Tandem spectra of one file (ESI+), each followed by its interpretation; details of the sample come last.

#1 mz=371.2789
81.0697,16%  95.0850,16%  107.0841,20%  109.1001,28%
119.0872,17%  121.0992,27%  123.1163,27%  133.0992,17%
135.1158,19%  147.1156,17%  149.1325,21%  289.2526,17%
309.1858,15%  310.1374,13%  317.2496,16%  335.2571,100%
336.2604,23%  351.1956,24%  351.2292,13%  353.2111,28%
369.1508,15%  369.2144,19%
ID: Ion formula probably C21H39O5+. RT 6.8 min.

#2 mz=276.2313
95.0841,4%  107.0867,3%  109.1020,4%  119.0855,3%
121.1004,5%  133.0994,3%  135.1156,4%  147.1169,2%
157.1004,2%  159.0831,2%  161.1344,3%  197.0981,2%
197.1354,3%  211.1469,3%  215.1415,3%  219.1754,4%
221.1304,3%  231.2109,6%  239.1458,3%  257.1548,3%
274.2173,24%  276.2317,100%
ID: Ion formula probably C18H30NO+. RT 6.8 min.

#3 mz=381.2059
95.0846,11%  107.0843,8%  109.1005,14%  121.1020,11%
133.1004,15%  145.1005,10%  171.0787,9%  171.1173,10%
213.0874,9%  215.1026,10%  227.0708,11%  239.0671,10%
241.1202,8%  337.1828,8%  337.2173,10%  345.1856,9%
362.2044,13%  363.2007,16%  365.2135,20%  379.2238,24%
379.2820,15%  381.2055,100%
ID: Ion formula probably C24H29O4+. RT 6.8 min.

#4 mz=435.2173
121.1001,16%[C9H13+]  135.1174,16%[C10H15+]  147.1139,14%  159.1174,16%[C12H15+]
173.1324,13%[C13H17+]  185.0966,16%[C13H13O+]  201.1263,14%[C14H17O+]  229.1210,13%[C15H17O2+]
357.1849,54%[C25H25O2+]  358.1852,14%  371.2003,25%[C26H27O2+]  373.2203,15%
375.1957,100%[C25H27O3+]  376.1995,26%  399.1964,69%[C27H27O3+]  400.1977,35%
415.2247,18%  417.2077,38%[C27H29O4+]  418.2090,15%  419.2183,15%
433.2409,25%  433.2747,16%
ID: Ion formula probably C27H31O5+. RT 6.9 min.

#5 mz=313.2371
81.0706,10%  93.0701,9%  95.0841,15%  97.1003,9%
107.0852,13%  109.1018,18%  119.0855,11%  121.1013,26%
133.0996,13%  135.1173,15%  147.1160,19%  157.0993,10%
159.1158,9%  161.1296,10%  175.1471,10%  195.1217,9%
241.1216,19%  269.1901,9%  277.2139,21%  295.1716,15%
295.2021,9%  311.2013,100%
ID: Likely formula C18H32O4 ([M+H]+, ion C18H33O4+). RT 7.0 min.

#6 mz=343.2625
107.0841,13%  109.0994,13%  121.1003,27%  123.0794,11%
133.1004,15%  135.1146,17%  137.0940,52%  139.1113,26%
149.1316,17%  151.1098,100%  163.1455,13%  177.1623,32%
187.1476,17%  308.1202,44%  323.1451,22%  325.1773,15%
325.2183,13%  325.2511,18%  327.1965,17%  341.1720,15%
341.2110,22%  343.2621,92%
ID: Neutral losses: H2O to 325.2511. By mass alone: 149.1316 C11H17+, 133.1004 C10H13+, 121.1003 C9H13+. No formula scored well. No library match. RT 7.0 min.

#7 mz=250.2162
107.0854,3%[C8H11+]  119.0827,2%  120.0804,4%[C8H10N+]  121.0942,2%
123.1158,2%[C9H15+]  133.1001,3%[C10H13+]  134.0939,1%  137.0824,22%[C8H11NO+•]
138.0877,2%  146.0968,2%  147.1131,2%  150.0891,4%
161.1138,2%  162.1241,1%  175.1469,2%[C13H19+]  191.1756,2%
203.1768,1%  231.1374,5%  231.1720,2%  232.2053,14%[C16H26N+]
233.2139,2%  250.2157,100%[C16H28NO+ (precursor)]
ID: Ion formula probably C16H28NO+. RT 7.0 min.

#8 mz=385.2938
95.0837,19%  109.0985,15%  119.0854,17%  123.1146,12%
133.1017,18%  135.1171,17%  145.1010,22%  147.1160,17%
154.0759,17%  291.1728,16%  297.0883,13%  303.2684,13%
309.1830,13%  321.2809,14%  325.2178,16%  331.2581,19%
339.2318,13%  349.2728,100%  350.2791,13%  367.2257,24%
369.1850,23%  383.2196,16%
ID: Ion formula probably C22H41O5+. RT 7.1 min.

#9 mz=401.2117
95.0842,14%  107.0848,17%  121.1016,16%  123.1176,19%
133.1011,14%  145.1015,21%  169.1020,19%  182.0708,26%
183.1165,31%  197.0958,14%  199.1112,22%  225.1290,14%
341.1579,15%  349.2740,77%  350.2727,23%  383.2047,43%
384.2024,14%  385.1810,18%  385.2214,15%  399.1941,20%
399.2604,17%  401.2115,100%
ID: By mass alone: 169.1020 C13H13+, 145.1015 C11H13+, 133.1011 C10H13+, 123.1176 C9H15+, 121.1016 C9H13+, 107.0848 C8H11+. No formula scored well. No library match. RT 7.1 min.

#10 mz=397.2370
95.0864,10%[C7H11+]  107.0844,8%[C8H11+]  109.1012,9%[C8H13+]  133.0993,9%
135.1179,6%  159.1169,6%[C12H15+]  161.1343,6%  169.1004,6%[C13H13+]
173.0952,6%[C12H13O+]  183.1158,7%[C14H15+]  229.0828,9%  255.1026,8%[C16H15O3+]
335.1950,6%  341.1575,10%  361.2150,10%[C25H29O2+]  379.1695,8%
379.2274,100%[C25H31O3+]  380.2295,30%  381.2371,9%  383.2023,6%
395.2182,17%  395.2574,14%
ID: Ion formula probably C25H33O4+. RT 7.1 min.

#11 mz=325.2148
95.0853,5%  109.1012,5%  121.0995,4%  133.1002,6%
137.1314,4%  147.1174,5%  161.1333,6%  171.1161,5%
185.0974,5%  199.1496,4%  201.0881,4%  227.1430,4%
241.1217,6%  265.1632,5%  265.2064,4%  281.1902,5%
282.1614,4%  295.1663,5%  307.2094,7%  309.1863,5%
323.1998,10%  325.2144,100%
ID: Ion formula probably C22H29O2+. This scan alone may not settle the call. RT 7.2 min.

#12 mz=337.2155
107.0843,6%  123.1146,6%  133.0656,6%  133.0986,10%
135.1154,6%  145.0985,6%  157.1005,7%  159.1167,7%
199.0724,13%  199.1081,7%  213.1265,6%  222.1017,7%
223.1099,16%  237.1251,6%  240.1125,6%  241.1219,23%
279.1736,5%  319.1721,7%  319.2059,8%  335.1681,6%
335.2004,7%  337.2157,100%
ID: Neutral losses: H2O to 319.2059. By mass alone: 159.1167 C12H15+, 157.1005 C12H13+. No formula scored well. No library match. RT 7.3 min.

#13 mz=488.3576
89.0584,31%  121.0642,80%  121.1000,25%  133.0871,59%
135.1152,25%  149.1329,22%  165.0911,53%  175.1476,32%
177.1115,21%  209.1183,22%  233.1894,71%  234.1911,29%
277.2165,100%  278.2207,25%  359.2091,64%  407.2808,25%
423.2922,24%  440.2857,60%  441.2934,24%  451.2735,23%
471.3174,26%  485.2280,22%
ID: Ion formula probably C26H50NO7+. RT 7.3 min.

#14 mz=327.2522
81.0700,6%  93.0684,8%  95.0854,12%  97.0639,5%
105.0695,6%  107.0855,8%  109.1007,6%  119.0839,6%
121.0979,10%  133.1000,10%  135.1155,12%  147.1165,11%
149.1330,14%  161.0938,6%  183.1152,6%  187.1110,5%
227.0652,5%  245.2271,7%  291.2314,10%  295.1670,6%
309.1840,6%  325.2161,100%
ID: Ion formula probably C19H35O4+. Much of the strong signal is not assigned to this ion. RT 7.3 min.

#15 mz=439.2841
107.0847,9%[C8H11+]  119.0831,9%  147.1169,9%[C11H15+]  159.1156,11%
169.1017,13%[C13H13+]  187.1476,8%[C14H19+]  189.1636,12%[C14H21+]  231.1381,13%[C15H19O2+]
377.2473,12%[C26H33O2+]  393.2776,12%[C27H37O2+]  395.2555,19%[C26H35O3+]  405.2441,12%[C27H33O3+]
419.2191,8%  419.2586,9%  421.2374,11%  421.2729,23%[C28H37O3+]
422.2745,9%  423.2576,15%  436.2802,8%  437.2306,10%
437.2692,28%  439.2837,100%[C28H39O4+ (precursor)]
ID: Ion formula C28H39O4+; adduct and structure open. RT 7.3 min.

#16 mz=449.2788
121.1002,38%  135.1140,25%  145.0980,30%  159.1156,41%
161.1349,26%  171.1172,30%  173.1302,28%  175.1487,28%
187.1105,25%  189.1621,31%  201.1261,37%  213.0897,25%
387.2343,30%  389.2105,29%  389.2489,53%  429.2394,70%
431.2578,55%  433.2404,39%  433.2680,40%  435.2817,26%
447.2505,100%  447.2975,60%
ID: By mass alone: 171.1172 C13H15+. No formula scored well. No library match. RT 7.4 min.

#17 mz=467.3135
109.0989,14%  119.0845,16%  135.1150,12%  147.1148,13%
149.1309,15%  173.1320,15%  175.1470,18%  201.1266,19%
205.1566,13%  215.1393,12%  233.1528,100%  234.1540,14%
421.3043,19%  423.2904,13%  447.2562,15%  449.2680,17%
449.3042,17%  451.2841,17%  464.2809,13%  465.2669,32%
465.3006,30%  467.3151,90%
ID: Ion formula probably C30H43O4+. This scan alone may not settle the call. RT 7.4 min.

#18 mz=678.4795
89.0597,45%[C4H9O2+]  121.0644,21%[C8H9O+]  133.0847,81%  147.0816,9%
165.0897,27%  177.1122,48%[C8H17O4+]  209.1176,15%[C12H17O3+]  211.1309,8%
221.1369,12%[C10H21O5+]  247.2054,83%[C17H27O+]  248.2065,19%  265.1646,9%[C12H25O6+]
273.2173,10%  291.2317,100%[C19H31O2+]  292.2322,21%  317.2454,10%[C21H33O2+]
335.2576,25%[C21H35O3+]  375.2501,9%  535.3118,8%[C26H47O11+]  661.4532,51%[C35H65O11+]
662.4553,21%  678.4789,81%[C35H68NO11+ (precursor)]
ID: [M+NH4]+ of C35H64O11; a weak lead is CCCCCCCCCc1ccc(OCCOCCOCCOCCOCCOCCOCCOCCOCCOCCO)cc1 or something close to it. RT 7.5 min.
Possible structures for C35H64O11 [M+NH4]+ (probability): CCCCCCCCCc1ccc(OCCOCCOCCOCCOCCOCCOCCOCCOCCOCCO)cc1: 0.27 | CCCCCCC(C)(C)c1ccc(OCCOCCOCCOCCOCCOCCOCCOCCOCCOCCO)cc1: 0.16 | CC(C)CC(C)CC(C)c1ccc(OCCOCCOCCOCCOCCOCCOCCOCCOCCOCCO)cc1: 0.04 | none of these: 0.53

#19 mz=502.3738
89.0590,32%  121.0636,49%  122.0680,7%  133.0853,66%
135.0793,6%  147.0800,25%[C10H11O+]  163.1104,9%  165.0905,60%[C10H13O2+]
166.0931,9%  177.1103,17%  209.1159,25%[C12H17O3+]  247.2053,100%[C17H27O+]
248.2076,20%  271.1522,11%[C14H23O5+]  291.2316,71%  292.2349,23%
315.1794,8%[C16H27O6+]  335.2603,6%  359.2053,59%[C18H31O7+]  360.2084,13%
485.3477,26%[C27H49O7+]  486.3496,11%
ID: [M+NH4]+ of C27H48O7; a weak lead is CCCCCCCCCc1ccc(OCCOCCOCCOCCOCCOCCO)cc1 or something close to it. Class: Benzene and substituted derivatives. RT 7.5 min.
Possible structures for C27H48O7 [M+NH4]+ (probability): CCCCCCCCCc1ccc(OCCOCCOCCOCCOCCOCCO)cc1: 0.37 | CCCCCCC(C)(C)c1ccc(OCCOCCOCCOCCOCCOCCO)cc1: 0.29 | CCC(C)CCC(CC)c1ccc(OCCOCCOCCOCCOCCOCCO)cc1: 0.04 | none of these: 0.30

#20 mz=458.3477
89.0587,30%  121.0639,100%[C8H9O+]  122.0677,11%  123.1160,11%[C9H15+]
133.0845,50%  135.1154,13%  147.0785,23%  149.1318,14%[C11H17+]
163.1095,12%  165.0908,81%[C10H13O2+]  175.1104,18%  177.1114,20%
209.1159,33%[C12H17O3+]  227.1250,11%  247.2054,79%[C17H27O+]  248.2073,12%
271.1549,12%[C14H23O5+]  291.2322,57%  292.2342,12%  315.1806,100%[C16H27O6+]
316.1839,17%  441.3243,13%
ID: [M+NH4]+ of C25H44O6; a weak lead is CCCCCCCCCc1ccc(OCCOCCOCCOCCOCCO)cc1 or something close to it. Class: Benzene and substituted derivatives. RT 7.5 min.
Possible structures for C25H44O6 [M+NH4]+ (probability): CCCCCCC(C)(C)c1ccc(OCCOCCOCCOCCOCCO)cc1: 0.28 | CCCCCCCCCc1ccc(OCCOCCOCCOCCOCCO)cc1: 0.14 | none of these: 0.58

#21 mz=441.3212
85.1006,9%[C6H13+]  89.0591,24%  91.0538,6%[C7H7+]  93.0687,8%
119.0839,6%  121.0640,100%[C8H9O+]  122.0671,9%  133.0851,26%
135.0794,10%[C9H11O+]  135.1160,5%[C10H15+]  147.0800,15%[C10H11O+]  149.0955,10%[C10H13O+]
149.1309,6%  163.1115,8%[C11H15O+]  165.0896,39%  177.1151,5%
209.1157,9%  247.2049,60%[C17H27O+]  248.2073,11%  291.2317,18%[C19H31O2+]
315.1791,13%[C16H27O6+]  439.3220,5%
ID: [M+H]+ of C25H44O6; a weak lead is CCCCCCCCCc1ccc(OCCOCCOCCOCCOCCO)cc1 or something close to it. Class: Phenol ethers. RT 7.7 min.
Possible structures for C25H44O6 [M+H]+ (probability): CCCCCCCCCc1ccc(OCCOCCOCCOCCOCCO)cc1: 0.21 | CCCCCCC(C)(C)c1ccc(OCCOCCOCCOCCOCCO)cc1: 0.09 | CCC(C)CCC(CC)c1ccc(OCCOCCOCCOCCOCCO)cc1: 0.04 | none of these: 0.66

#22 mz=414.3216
71.0857,5%[C5H11+]  85.1005,7%[C6H13+]  89.0593,17%  93.0693,8%[C7H9+]
119.0833,4%  121.0637,100%[C8H9O+]  122.0667,11%  133.0849,21%
135.0782,4%  147.0796,14%[C10H11O+]  149.0946,5%  163.1084,4%
165.0902,54%[C10H13O2+]  166.0927,8%  177.1117,5%  209.1159,15%[C12H17O3+]
227.1276,5%[C12H19O4+]  247.2049,31%  248.2073,9%  271.1530,44%[C14H23O5+]
272.1561,8%  291.2313,14%
ID: Likely formula C23H40O5 ([M+NH4]+, ion C23H44NO5+). RT 7.7 min.
Possible structures for C23H40O5 [M+NH4]+ (probability): CCCCCCC(C)(C)c1ccc(OCCOCCOCCOCCO)cc1: 0.30 | none of these: 0.70

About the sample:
Source given for the study: food metagenome
MS platform: maXis
Preparation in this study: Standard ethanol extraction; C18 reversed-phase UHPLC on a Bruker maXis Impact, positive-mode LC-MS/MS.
Extract: ethanol
Material: black soil amendment
Method: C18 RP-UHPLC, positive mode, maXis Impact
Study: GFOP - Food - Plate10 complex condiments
Tags: Global FoodOmics, GFOP, food, complex, condiment, metabolome
MassIVE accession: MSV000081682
